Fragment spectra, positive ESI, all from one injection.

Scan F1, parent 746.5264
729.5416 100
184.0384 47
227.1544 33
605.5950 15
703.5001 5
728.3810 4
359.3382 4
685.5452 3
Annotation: Best ion formula, uncertain: C36H76NO14+. This scan alone may not settle the call. Much of the strong signal is not assigned to this ion. RT = 847 s

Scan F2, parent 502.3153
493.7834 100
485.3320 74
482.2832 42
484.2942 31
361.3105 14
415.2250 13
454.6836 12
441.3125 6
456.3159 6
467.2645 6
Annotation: Best ion formula, uncertain: C29H44NO6+. This scan alone may not settle the call. Much of the strong signal is not assigned to this ion. RT = 744 s

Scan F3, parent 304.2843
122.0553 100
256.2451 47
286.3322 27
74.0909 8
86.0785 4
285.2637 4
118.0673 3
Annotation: Best ion formula, uncertain: C17H38NO3+. This scan alone may not settle the call. Much of the strong signal is not assigned to this ion. RT = 830 s

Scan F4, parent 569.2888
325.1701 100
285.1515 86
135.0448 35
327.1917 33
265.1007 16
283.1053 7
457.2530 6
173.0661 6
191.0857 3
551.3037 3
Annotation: Best ion formula, uncertain: C36H41O6+. This scan alone may not settle the call. Much of the strong signal is not assigned to this ion. RT = 764 s

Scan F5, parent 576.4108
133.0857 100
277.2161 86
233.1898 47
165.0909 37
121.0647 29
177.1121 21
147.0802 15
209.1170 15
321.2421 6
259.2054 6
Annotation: Tentatively Anapoe-X-114, CC(C)(C)CC(C)(C)c1ccc(OCCOCCOCCOCCOCCOCCOCCOCCO)cc1 (C30H54O9, [M+NH4]+). Confidence 0.61. RT = 822 s.
Fragment ions: 277.2161: C18H29O2+; 259.2054: C18H27O+; 233.1898: C16H25O+; 209.1170: C12H17O3+; 177.1121: C8H17O4+; 165.0909: C10H13O2+; 147.0802: C10H11O+; 133.0857: C6H13O3+; 121.0647: C8H9O+
Ranked candidates for C30H54O9 [M+NH4]+: Anapoe-X-114, CC(C)(C)CC(C)(C)c1ccc(OCCOCCOCCOCCOCCOCCOCCOCCO)cc1, p=0.61; none of these, p=0.39

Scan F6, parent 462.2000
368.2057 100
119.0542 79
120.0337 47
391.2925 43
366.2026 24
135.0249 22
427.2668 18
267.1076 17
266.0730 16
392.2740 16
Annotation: Best ion formula, uncertain: C26H28N3O5+. This scan alone may not settle the call. Much of the strong signal is not assigned to this ion. RT = 774 s

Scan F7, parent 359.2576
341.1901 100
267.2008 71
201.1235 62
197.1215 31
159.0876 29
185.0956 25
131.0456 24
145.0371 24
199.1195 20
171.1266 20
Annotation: The ion is C23H35O3+. This scan alone may not settle the call. Much of the strong signal is not assigned to this ion. RT = 834 s

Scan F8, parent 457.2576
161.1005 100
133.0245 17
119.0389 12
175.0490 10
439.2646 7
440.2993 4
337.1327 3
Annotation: Best ion formula, uncertain: C27H37O6+. This scan alone may not settle the call. Much of the strong signal is not assigned to this ion. RT = 785 s

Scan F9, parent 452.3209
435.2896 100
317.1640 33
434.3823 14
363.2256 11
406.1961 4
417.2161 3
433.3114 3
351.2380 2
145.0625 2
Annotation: The ion is C22H46NO8+. This scan alone may not settle the call. RT = 741 s

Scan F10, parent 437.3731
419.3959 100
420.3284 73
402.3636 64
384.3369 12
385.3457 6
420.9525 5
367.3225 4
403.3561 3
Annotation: Best ion formula, uncertain: C26H49N2O3+. This scan alone may not settle the call. Much of the strong signal is not assigned to this ion. RT = 784 s

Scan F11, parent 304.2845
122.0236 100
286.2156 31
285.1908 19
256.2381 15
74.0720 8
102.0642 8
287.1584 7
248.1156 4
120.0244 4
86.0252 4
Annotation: Best ion formula, uncertain: C17H38NO3+. RT = 770 s

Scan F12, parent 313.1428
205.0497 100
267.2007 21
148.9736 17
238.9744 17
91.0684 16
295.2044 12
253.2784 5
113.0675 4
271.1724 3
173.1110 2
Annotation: Best ion formula, uncertain: C19H21O4+. Confidence 0.83. RT = 807 s.
Fragment ions: 205.0497: C11H9O4+

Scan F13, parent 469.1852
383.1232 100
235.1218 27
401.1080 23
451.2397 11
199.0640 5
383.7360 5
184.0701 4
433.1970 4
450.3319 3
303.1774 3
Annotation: Best ion formula, uncertain: C26H29O8+. This scan alone may not settle the call. Much of the strong signal is not assigned to this ion. RT = 820 s

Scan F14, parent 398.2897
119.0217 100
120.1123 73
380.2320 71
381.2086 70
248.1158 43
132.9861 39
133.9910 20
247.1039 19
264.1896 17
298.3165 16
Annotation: Best ion formula, uncertain: C22H40NO5+. This scan alone may not settle the call. Much of the strong signal is not assigned to this ion. RT = 723 s

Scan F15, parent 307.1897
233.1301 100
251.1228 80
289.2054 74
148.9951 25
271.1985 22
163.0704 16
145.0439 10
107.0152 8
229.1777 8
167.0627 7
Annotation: The ion is C18H27O4+. This scan alone may not settle the call. Much of the strong signal is not assigned to this ion. RT = 728 s

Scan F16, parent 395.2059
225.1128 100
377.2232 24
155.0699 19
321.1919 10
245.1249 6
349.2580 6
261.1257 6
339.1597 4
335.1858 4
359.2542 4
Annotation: Best ion formula, uncertain: C21H31O7+. Confidence 0.57. RT = 733 s.
Fragment ions: 335.1858: C19H27O5+; 225.1128: C12H17O4+; 155.0699: C8H11O3+

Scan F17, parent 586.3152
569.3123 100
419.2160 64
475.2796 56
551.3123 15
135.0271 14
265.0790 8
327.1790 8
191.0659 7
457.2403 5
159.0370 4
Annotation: The ion is C36H44NO6+. This scan alone may not settle the call. RT = 801 s

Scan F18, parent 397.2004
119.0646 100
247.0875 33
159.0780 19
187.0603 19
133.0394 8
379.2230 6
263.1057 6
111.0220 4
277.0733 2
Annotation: Best ion formula, uncertain: C24H29O5+. This scan alone may not settle the call. Much of the strong signal is not assigned to this ion. RT = 755 s

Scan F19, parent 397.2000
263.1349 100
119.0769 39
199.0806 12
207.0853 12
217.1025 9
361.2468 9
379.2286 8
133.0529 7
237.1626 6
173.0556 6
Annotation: The ion is C24H29O5+. This scan alone may not settle the call. Much of the strong signal is not assigned to this ion. RT = 836 s

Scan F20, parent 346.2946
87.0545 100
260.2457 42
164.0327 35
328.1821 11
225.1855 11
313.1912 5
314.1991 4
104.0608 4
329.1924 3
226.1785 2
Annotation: The ion is C19H40NO4+. This scan alone may not settle the call. Much of the strong signal is not assigned to this ion. RT = 792 s

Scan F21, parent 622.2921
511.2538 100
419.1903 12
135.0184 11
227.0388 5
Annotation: The ion is C36H45ClNO6+. This scan alone may not settle the call. Much of the strong signal is not assigned to this ion. RT = 790 s

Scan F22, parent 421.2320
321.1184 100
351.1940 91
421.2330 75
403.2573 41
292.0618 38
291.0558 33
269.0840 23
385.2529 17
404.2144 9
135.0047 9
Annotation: The ion is C18H39NaO7P+. This scan alone may not settle the call. Much of the strong signal is not assigned to this ion. RT = 850 s

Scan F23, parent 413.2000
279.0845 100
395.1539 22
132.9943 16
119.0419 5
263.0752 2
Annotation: Candidate ion formulas, none certain: C22H29N4O2S+ (score 0.10, explains 70%). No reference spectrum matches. RT = 754 s

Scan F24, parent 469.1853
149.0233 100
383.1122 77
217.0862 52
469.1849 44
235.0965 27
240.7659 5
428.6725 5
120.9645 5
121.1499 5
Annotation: Best ion formula, uncertain: C26H29O8+. Confidence 0.58. RT = 759 s.
Fragment ions: 469.1849: precursor; 383.1122: C21H19O7+; 235.0965: C13H15O4+; 217.0862: C13H13O3+; 149.0233: C8H5O3+

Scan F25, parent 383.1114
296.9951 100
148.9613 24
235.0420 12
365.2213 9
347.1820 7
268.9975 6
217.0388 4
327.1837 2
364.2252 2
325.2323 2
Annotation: Best ion formula, uncertain: C21H19O7+. Another ion of the same compound would help confirm this. Much of the strong signal is not assigned to this ion. RT = 826 s

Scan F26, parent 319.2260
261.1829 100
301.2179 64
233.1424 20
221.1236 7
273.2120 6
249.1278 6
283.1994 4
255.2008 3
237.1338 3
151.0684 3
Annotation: Best ion formula, uncertain: C20H31O3+. RT = 739 s

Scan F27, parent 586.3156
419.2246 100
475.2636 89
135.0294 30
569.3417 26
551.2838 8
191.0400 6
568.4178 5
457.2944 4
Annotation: Best ion formula, uncertain: C36H44NO6+. This scan alone may not settle the call. Confidence 0.69. RT = 737 s.
Fragment ions: 475.2636: C34H35O2+; 419.2246: C30H29NO+•; 135.0294: C4H7O5+

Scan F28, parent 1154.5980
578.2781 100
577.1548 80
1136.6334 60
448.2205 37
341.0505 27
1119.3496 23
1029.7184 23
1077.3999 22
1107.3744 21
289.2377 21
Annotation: Best ion formula, uncertain: C72H84NO12+. Another ion of the same compound would help confirm this. Much of the strong signal is not assigned to this ion. RT = 773 s

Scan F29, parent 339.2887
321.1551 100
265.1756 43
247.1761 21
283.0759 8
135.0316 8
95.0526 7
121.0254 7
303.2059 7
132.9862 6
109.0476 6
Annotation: The ion is C21H39O3+. This scan alone may not settle the call. Much of the strong signal is not assigned to this ion. RT = 746 s

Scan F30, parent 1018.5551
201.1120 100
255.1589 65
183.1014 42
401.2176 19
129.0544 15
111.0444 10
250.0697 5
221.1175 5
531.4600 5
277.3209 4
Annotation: Likely formula C50H80O20 ([M+NH4]+, ion C50H84NO20+). Confidence 0.83. RT = 815 s.
Fragment ions: 401.2176: C20H33O8+; 255.1589: C14H23O4+; 250.0697: C12H12NO5+; 221.1175: C13H17O3+; 201.1120: C10H17O4+; 183.1014: C10H15O3+; 129.0544: C6H9O3+; 111.0444: C6H7O2+
Ranked candidates for C50H80O20 [M+NH4]+: O=C1CCCCC(=O)OCCCCOC(=O)CCCCC(=O)OCCCCOC(=O)CCCCC(=O)OCCCCOC(=O)CCCCC(=O)OCCCCOC(=O)CCCCC(=O)OCCCCO1, p=0.12; none of these, p=0.88

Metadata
Species: Homo sapiens
Instrument: LTQ Orbitrap Velos
Preparation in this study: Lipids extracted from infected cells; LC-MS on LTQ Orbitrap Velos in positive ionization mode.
Time: 72 h post-infection
Dose: MOI 5
Method: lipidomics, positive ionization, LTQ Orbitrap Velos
Material: cells
Treatment: icSARS-CoV infection
Strain: 2B4
Data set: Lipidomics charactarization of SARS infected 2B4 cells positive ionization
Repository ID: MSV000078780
